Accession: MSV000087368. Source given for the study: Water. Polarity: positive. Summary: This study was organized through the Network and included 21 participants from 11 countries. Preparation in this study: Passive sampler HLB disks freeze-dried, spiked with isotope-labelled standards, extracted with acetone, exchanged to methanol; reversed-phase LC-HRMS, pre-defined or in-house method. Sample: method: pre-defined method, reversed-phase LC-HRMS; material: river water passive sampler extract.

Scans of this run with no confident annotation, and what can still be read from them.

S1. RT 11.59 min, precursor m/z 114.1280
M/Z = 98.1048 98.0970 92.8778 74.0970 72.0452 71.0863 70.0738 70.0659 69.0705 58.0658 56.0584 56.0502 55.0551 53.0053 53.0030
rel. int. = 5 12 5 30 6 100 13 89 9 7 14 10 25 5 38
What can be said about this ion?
Tentative composition C7H16N+.
Peak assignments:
98.0970 C6H12N+ loss of CH4
74.0970 C4H12N+ loss of C3H4
71.0863 C5H11+ loss of C2H5N
70.0659 C4H8N+ loss of C3H8
69.0705 C5H9+ loss of C2H7N
58.0658 C3H8N+ loss of C4H8
56.0502 C3H6N+ loss of C4H10
55.0551 C4H7+ loss of C3H9N

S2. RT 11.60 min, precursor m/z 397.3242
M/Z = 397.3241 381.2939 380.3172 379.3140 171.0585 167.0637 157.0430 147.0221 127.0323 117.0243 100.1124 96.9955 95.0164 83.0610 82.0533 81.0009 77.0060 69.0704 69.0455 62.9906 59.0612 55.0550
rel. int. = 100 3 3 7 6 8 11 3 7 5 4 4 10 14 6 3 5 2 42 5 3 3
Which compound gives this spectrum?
Precursor loses H2O to 379.3140. Low-mass fragments fit 100.1124 C6H14N+, 83.0610 C4H7N2+, 69.0704 C5H9+.

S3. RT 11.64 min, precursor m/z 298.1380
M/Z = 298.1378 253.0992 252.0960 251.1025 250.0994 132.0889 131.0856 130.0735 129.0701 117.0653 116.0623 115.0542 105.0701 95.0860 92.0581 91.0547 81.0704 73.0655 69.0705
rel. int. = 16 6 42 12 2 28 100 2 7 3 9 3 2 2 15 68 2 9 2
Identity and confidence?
Ion formula C16H23ClNO2+; adduct and structure open. What was isolated is the M+2 isotope of that ion.

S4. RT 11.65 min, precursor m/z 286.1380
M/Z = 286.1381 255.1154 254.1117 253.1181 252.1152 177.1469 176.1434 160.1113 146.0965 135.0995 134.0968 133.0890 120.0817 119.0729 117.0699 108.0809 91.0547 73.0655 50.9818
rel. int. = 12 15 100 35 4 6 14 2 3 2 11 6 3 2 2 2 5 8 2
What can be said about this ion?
Tentative composition C15H23ClNO2+. What was isolated is the M+2 isotope of that ion.

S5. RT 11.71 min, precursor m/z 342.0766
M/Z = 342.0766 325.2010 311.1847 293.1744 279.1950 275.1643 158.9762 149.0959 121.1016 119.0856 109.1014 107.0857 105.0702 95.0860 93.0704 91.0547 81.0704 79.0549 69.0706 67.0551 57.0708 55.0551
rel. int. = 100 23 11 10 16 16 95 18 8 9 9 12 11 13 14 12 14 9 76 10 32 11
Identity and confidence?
Tentatively Propiconazole, CCCC1COC(Cn2cncn2)(c2ccc(Cl)cc2Cl)O1 (C15H17Cl2N3O2, [M+H]+).
Structure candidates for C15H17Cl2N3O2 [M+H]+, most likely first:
Propiconazole, CCCC1COC(Cn2cncn2)(c2ccc(Cl)cc2Cl)O1 (0.56)
not listed (0.44)
Peak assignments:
342.0766 C15H18Cl2N3O2+ precursor
158.9762 C7H5Cl2+
149.0959 C10H13O+
121.1016 C9H13+
119.0856 C9H11+
109.1014 C8H13+
107.0857 C8H11+
105.0702 C8H9+
95.0860 C7H11+
93.0704 C7H9+
91.0547 C7H7+
81.0704 C6H9+
79.0549 C6H7+
69.0706 C5H9+
67.0551 C5H7+
57.0708 C4H9+
55.0551 C4H7+

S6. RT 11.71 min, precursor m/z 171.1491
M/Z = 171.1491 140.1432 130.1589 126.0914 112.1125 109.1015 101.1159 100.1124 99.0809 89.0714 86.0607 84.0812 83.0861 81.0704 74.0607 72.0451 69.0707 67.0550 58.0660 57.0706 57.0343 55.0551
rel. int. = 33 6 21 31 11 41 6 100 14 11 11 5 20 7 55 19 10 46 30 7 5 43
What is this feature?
Likely formula C9H18N2O ([M+H]+, ion C9H19N2O+).
Peak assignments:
171.1491 C9H19N2O+ precursor
126.0914 C7H12NO+ loss of C2H7N
112.1125 C7H14N+ loss of C2H5NO
109.1015 C8H13+ loss of CH6N2O
100.1124 C6H14N+ loss of C3H5NO
99.0809 C6H11O+ loss of C3H8N2
89.0714 C3H9N2O+ loss of C6H10
86.0607 C4H8NO+ loss of C5H11N
84.0812 C5H10N+ loss of C4H9NO
83.0861 C6H11+ loss of C3H8N2O
81.0704 C6H9+ loss of C3H10N2O
74.0607 C3H8NO+ loss of C6H11N
72.0451 C3H6NO+ loss of C6H13N
69.0707 C5H9+
67.0550 C5H7+
58.0660 C3H8N+
57.0706 C4H9+
57.0343 C3H5O+
55.0551 C4H7+

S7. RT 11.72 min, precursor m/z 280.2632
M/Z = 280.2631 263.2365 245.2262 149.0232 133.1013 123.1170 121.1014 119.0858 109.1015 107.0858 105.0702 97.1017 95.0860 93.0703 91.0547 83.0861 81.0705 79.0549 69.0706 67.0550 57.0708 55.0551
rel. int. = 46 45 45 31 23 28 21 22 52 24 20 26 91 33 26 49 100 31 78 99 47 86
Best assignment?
A weak lead: FA 18:2 amide, C18H33NO, [M+H]+.
Peak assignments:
280.2631 C18H34NO+ precursor
245.2262 C18H29+ loss of H2O + NH3
133.1013 C10H13+
123.1170 C9H15+
121.1014 C9H13+
119.0858 C9H11+
109.1015 C8H13+
107.0858 C8H11+
105.0702 C8H9+
97.1017 C7H13+
95.0860 C7H11+
93.0703 C7H9+
91.0547 C7H7+
83.0861 C6H11+
81.0705 C6H9+
79.0549 C6H7+
69.0706 C5H9+
67.0550 C5H7+
57.0708 C4H9+
55.0551 C4H7+

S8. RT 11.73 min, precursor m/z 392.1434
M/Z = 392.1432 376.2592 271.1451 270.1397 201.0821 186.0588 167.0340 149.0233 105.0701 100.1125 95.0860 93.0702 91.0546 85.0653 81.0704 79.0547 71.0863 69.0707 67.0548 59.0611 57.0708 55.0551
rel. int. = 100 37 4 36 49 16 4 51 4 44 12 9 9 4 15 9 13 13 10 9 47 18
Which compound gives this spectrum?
Low-mass fragments fit 149.0233 C8H5O3+, 105.0701 C8H9+, 100.1125 C6H14N+, 95.0860 C7H11+, 93.0702 C7H9+, 91.0546 C7H7+, 85.0653 C5H9O+, 81.0704 C6H9+, 79.0547 C6H7+, 67.0548 C5H7+.

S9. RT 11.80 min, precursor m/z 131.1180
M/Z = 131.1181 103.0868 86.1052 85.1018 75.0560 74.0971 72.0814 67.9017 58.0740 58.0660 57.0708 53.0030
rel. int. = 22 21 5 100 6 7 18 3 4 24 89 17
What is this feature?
Likely formula C6H14N2O ([M+H]+, ion C6H15N2O+).
Structure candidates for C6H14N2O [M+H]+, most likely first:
N-butyl-N-ethylnitrous amide, CCCCN(CC)N=O (0.31)
not listed (0.69)
Peak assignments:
131.1181 C6H15N2O+ precursor
103.0868 C4H11N2O+ loss of C2H4
75.0560 C2H7N2O+ loss of C4H8
74.0971 C4H12N+ loss of C2H3NO
72.0814 C4H10N+ loss of C2H5NO
58.0660 C3H8N+ loss of C3H7NO
57.0708 C4H9+ loss of C2H6N2O
53.0030 C3HO+ loss of C3H14N2

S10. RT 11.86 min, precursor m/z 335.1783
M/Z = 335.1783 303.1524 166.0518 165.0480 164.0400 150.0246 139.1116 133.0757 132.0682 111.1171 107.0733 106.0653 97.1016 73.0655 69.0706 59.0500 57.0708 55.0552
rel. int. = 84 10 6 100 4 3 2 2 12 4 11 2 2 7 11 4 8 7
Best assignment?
Likely formula C18H26N2O2S ([M+H]+, ion C18H27N2O2S+).
Peak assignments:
335.1783 C18H27N2O2S+ precursor
303.1524 C17H23N2OS+ loss of CH4O
165.0480 C8H9N2S+
132.0682 C8H8N2+•
107.0733 C7H9N+•
73.0655 C4H9O+
69.0706 C5H9+
59.0500 C3H7O+
57.0708 C4H9+
55.0552 C4H7+

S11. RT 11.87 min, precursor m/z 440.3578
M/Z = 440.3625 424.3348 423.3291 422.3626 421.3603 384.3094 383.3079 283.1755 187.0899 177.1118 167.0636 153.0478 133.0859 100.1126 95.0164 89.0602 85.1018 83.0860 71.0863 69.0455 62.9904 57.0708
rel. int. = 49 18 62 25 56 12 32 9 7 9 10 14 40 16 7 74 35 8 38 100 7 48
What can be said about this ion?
Likely formula C22H46O7 ([M+NH4]+, ion C22H50NO7+).

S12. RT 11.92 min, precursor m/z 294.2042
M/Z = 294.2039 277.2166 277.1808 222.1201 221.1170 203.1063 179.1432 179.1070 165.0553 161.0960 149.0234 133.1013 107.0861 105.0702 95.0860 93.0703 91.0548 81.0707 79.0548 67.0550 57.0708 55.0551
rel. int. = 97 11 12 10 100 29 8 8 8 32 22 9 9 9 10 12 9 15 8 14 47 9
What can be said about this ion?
Low-mass fragments fit 95.0860 C7H11+, 93.0703 C7H9+, 91.0548 C7H7+, 79.0548 C6H7+.

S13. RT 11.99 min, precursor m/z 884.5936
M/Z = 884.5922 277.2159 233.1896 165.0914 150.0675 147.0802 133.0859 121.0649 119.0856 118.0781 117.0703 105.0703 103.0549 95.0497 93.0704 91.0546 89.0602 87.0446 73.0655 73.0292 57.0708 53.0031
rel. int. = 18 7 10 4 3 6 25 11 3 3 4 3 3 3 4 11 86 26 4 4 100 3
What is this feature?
Tentatively CC(C)(C)CC(C)(C)c1ccc(OCCOCCOCCOCCOCCOCCOCCOCCOCCOCCOCCOCCOCCOCCOCCO)cc1 (C44H82O16, [M+NH4]+). Likely class: Benzene and substituted derivatives.
Structure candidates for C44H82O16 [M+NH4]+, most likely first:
CC(C)(C)CC(C)(C)c1ccc(OCCOCCOCCOCCOCCOCCOCCOCCOCCOCCOCCOCCOCCOCCOCCO)cc1 (0.62)
not listed (0.38)
Peak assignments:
884.5922 C44H86NO16+ precursor
277.2159 C18H29O2+
233.1896 C16H25O+
147.0802 C10H11O+
133.0859 C6H13O3+
121.0649 C8H9O+
91.0546 C7H7+
89.0602 C4H9O2+
87.0446 C4H7O2+
57.0708 C4H9+

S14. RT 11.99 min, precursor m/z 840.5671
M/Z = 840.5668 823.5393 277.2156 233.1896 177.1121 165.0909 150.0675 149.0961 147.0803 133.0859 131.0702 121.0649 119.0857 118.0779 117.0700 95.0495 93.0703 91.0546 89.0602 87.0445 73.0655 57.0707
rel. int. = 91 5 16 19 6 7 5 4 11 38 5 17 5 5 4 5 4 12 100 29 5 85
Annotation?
Likely Triton X-100.14, CC(C)(C)CC(C)(C)c1ccc(OCCOCCOCCOCCOCCOCCOCCOCCOCCOCCOCCOCCOCCOCCO)cc1 (C42H78O15, [M+NH4]+). Likely class: Benzene and substituted derivatives.
Structure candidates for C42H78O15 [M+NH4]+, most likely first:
Triton X-100.14, CC(C)(C)CC(C)(C)c1ccc(OCCOCCOCCOCCOCCOCCOCCOCCOCCOCCOCCOCCOCCOCCO)cc1 (0.75)
CCCCCCCCc1ccc(OCCOCCOCCOCCOCCOCCOCCOCCOCCOCCOCCOCCOCCOCCO)cc1 (0.03)
not listed (0.22)
Peak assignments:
840.5668 C42H82NO15+ precursor
233.1896 C16H25O+ (piece *CCOc1ccc(C(C)(C)CC(C)(C)C)cc1)
177.1121 C8H17O4+ (piece *CCOCCOCCOCCO)
165.0909 C10H13O2+
149.0961 C10H13O+
147.0803 C10H11O+
133.0859 C6H13O3+ (piece *CCOCCOCCO)
131.0702 C6H11O3+
121.0649 C8H9O+
119.0857 C9H11+
117.0700 C9H9+
95.0495 C6H7O+
93.0703 C7H9+
91.0546 C7H7+
89.0602 C4H9O2+ (piece *CCOCCO)
87.0445 C4H7O2+
73.0655 C4H9O+
57.0707 C4H9+ (piece *C(C)(C)C)

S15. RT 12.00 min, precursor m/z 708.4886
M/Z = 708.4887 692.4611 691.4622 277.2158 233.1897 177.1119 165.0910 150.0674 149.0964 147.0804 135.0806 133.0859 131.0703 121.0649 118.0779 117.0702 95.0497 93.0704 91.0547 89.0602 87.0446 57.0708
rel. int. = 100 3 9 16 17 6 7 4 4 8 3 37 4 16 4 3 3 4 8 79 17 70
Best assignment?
Likely Octoxynol-11, CC(C)(C)CC(C)(C)c1ccc(OCCOCCOCCOCCOCCOCCOCCOCCOCCOCCOCCO)cc1 (C36H66O12, [M+NH4]+).
Structure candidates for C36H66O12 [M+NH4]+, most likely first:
Octoxynol-11, CC(C)(C)CC(C)(C)c1ccc(OCCOCCOCCOCCOCCOCCOCCOCCOCCOCCOCCO)cc1 (0.75)
CCCCCCCCc1ccc(OCCOCCOCCOCCOCCOCCOCCOCCOCCOCCOCCO)cc1 (0.03)
not listed (0.22)
Peak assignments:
708.4887 C36H70NO12+ precursor
692.4611 C35H66NO12+ loss of CH4
233.1897 C16H25O+ (piece *CCOc1ccc(C(C)(C)CC(C)(C)C)cc1)
177.1119 C8H17O4+ (piece *CCOCCOCCOCCO)
165.0910 C10H13O2+
149.0964 C10H13O+
147.0804 C10H11O+
133.0859 C6H13O3+ (piece *CCOCCOCCO)
131.0703 C6H11O3+
121.0649 C8H9O+
117.0702 C9H9+
95.0497 C6H7O+
93.0704 C7H9+
91.0547 C7H7+
89.0602 C4H9O2+ (piece *CCOCCO)
87.0446 C4H7O2+
57.0708 C4H9+ (piece *C(C)(C)C)

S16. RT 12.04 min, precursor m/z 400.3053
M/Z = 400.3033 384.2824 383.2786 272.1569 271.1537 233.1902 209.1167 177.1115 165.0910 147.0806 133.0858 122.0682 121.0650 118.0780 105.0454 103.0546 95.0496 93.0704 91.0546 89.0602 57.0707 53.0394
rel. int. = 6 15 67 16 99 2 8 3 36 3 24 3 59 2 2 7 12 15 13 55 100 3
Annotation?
Likely Triton X-45(n=4), CC(C)(C)CC(C)(C)c1ccc(OCCOCCOCCOCCO)cc1 (C22H38O5, [M+NH4]+).
Structure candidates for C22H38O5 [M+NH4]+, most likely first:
Triton X-45(n=4), CC(C)(C)CC(C)(C)c1ccc(OCCOCCOCCOCCO)cc1 (0.78)
not listed (0.22)
Peak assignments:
400.3033 C22H42NO5+ precursor
271.1537 C14H23O5+ (piece *c1ccc(OCCOCCOCCOCCO)cc1)
209.1167 C12H17O3+
165.0910 C10H13O2+
121.0650 C8H9O+
103.0546 C8H7+
95.0496 C6H7O+
93.0704 C7H9+
91.0546 C7H7+
57.0707 C4H9+ (piece *C(C)(C)C)

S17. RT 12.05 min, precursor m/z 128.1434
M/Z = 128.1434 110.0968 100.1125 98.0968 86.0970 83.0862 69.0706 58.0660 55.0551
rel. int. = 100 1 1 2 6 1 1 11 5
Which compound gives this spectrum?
Likely formula C8H17N ([M+H]+, ion C8H18N+).
Structure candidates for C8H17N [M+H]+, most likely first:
N-ethylhex-2-en-1-amine, CCCC=CCNCC (0.21)
N-Ethyl-hexahydro-1H-azepine, CCN1CCCCCC1 (0.05)
N-Ethylcyclohexylamine, CCNC1CCCCC1 (0.03)
not listed (0.71)
Peak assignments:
128.1434 C8H18N+ precursor
100.1125 C6H14N+ loss of C2H4
98.0968 C6H12N+ loss of C2H6
86.0970 C5H12N+ loss of C3H6
83.0862 C6H11+ loss of C2H7N
69.0706 C5H9+ loss of C3H9N
58.0660 C3H8N+ loss of C5H10
55.0551 C4H7+ loss of C4H11N

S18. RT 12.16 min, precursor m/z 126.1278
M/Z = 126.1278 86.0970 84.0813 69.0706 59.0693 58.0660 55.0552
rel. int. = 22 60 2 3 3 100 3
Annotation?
Tentative composition C8H16N+.
Peak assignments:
126.1278 C8H16N+ precursor
86.0970 C5H12N+ loss of C3H4
58.0660 C3H8N+ loss of C5H8

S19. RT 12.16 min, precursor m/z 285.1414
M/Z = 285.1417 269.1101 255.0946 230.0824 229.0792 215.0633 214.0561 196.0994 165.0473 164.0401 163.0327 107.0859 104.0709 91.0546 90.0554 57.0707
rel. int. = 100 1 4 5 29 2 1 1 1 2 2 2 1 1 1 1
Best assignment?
Likely formula C17H20N2S ([M+H]+, ion C17H21N2S+).
Peak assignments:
285.1417 C17H21N2S+ precursor
229.0792 C13H13N2S+ loss of C4H8
215.0633 C12H11N2S+ loss of C5H10
163.0327 C8H7N2S+
107.0859 C8H11+
91.0546 C7H7+

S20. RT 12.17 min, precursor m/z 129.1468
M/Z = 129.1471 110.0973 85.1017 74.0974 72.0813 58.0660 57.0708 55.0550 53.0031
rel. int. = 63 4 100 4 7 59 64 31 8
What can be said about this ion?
Tentative composition C8H18N+. What was isolated is the M+1 isotope of that ion.

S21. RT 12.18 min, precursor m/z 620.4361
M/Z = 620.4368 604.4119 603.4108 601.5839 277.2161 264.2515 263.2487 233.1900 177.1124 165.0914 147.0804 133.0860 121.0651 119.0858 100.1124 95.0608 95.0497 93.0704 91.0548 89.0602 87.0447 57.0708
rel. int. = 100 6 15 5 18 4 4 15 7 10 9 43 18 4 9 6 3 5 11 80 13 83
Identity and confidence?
Tentatively CCCCCCCCc1ccc(OCCOCCOCCOCCOCCOCCOCCOCCOCCO)cc1 or a related isomer (C32H58O10, [M+NH4]+).
Structure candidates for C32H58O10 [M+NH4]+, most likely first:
Igepal CA, CC(C)(C)CC(C)(C)c1ccc(OCCOCCOCCOCCOCCOCCOCCOCCOCCO)cc1 (0.20)
CCCCCCCCc1ccc(OCCOCCOCCOCCOCCOCCOCCOCCOCCO)cc1 (0.16)
not listed (0.64)
Peak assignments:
620.4368 C32H62NO10+ precursor
603.4108 C32H59O10+ loss of NH3
277.2161 C18H29O2+
233.1900 C16H25O+
177.1124 C8H17O4+
165.0914 C10H13O2+
147.0804 C10H11O+
133.0860 C6H13O3+
121.0651 C8H9O+
119.0858 C9H11+
95.0497 C6H7O+
93.0704 C7H9+
91.0548 C7H7+
89.0602 C4H9O2+
87.0447 C4H7O2+
57.0708 C4H9+

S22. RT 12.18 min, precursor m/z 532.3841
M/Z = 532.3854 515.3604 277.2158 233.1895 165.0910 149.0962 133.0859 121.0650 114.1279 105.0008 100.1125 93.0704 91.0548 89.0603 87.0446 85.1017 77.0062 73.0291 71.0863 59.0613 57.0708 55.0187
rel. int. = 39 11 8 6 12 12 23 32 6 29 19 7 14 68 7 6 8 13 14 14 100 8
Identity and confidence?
Likely formula C28H50O8 ([M+NH4]+, ion C28H54NO8+).
Structure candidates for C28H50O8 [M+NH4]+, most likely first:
CC(C)(C)CC(C)(C)c1ccc(OCCOCCOCCOCCOCCOCCOCCO)cc1 (0.45)
CCCCCCCCc1ccc(OCCOCCOCCOCCOCCOCCOCCO)cc1 (0.08)
not listed (0.47)
Peak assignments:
532.3854 C28H54NO8+ precursor
515.3604 C28H51O8+ loss of NH3
165.0910 C10H13O2+
149.0962 C10H13O+
121.0650 C8H9O+
93.0704 C7H9+
91.0548 C7H7+
87.0446 C4H7O2+
85.1017 C6H13+
73.0291 C3H5O2+
71.0863 C5H11+
57.0708 C4H9+
55.0187 C3H3O+
